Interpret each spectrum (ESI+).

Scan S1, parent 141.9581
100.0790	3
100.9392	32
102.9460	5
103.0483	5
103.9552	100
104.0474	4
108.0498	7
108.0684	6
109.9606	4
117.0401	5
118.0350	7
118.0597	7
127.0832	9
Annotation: Reads as inorganic or metal-containing ion. A better scan would help confirm this. Eluted at 1750 s.

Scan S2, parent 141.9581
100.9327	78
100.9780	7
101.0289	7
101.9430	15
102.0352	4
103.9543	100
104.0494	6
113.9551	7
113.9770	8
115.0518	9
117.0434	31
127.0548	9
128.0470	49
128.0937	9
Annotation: Reads as inorganic or metal-containing ion. A better scan would help confirm this. Eluted at 1751 s.

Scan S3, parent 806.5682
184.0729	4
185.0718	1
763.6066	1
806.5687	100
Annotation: Likely formula C46H80NO8P ([M+H]+, ion C46H81NO8P+). Class: Glycerophospholipids. Eluted at 1756 s.

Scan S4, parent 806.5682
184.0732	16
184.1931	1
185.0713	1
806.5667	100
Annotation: Likely formula C46H80NO8P ([M+H]+, ion C46H81NO8P+). Eluted at 1757 s.

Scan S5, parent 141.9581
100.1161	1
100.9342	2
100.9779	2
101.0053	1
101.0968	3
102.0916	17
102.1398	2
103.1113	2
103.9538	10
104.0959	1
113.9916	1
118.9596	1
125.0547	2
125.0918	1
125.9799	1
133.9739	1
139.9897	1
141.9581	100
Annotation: Reads as inorganic or metal-containing ion. A better scan would help confirm this. Eluted at 1765 s.

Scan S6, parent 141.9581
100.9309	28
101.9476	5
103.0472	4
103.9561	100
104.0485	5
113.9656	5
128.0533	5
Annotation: Reads as inorganic or metal-containing ion. Eluted at 1767 s.

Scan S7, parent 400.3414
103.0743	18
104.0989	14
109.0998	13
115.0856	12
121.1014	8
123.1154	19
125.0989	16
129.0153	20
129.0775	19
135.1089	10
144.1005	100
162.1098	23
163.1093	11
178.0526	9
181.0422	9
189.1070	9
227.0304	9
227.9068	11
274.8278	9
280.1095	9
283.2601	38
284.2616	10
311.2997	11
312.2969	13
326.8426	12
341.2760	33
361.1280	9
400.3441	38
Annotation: Best ion formula, uncertain: C23H46NO4+. Some main peaks are unassigned, so the spectrum may be mixed. Eluted at 1785 s.

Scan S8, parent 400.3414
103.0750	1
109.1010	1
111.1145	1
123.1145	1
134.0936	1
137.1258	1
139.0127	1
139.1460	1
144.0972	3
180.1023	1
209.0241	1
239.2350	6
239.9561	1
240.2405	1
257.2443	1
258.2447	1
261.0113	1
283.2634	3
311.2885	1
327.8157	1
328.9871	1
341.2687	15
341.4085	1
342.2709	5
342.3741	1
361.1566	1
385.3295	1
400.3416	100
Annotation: Composition C23H46NO4+; not identified further. A better scan would help confirm this. Eluted at 1792 s.
Annotated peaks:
  103.0750 = C5H11O2+
  109.1010 = C8H13+
  180.1023 = C10H14NO2+
  239.2350 = C16H31O+
  283.2634 = C18H35O2+
  341.2687 = C20H37O4+ (loss of C3H9N)
  400.3416 = C23H46NO4+ (precursor)

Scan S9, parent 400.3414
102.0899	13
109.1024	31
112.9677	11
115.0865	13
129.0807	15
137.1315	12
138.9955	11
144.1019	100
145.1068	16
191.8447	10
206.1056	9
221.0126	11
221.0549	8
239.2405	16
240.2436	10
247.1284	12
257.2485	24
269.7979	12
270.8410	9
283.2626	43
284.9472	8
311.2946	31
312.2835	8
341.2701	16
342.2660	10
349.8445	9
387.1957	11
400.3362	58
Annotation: By mass alone: 144.1019 C7H14NO2+, 137.1315 C10H17+, 115.0865 C5H11N2O+. Eluted at 1793 s.

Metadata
Species: Homo sapiens
MS platform: 6520 Quadrupole Time-of-Flight LC/MS
Preparation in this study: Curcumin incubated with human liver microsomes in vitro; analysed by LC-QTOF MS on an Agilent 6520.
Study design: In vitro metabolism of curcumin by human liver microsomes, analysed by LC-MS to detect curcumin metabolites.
This injection: setting: in vitro incubation; material: human liver microsomes; treatment: curcumin
Title: curcumin metabolite by human liver microsomes in vitro
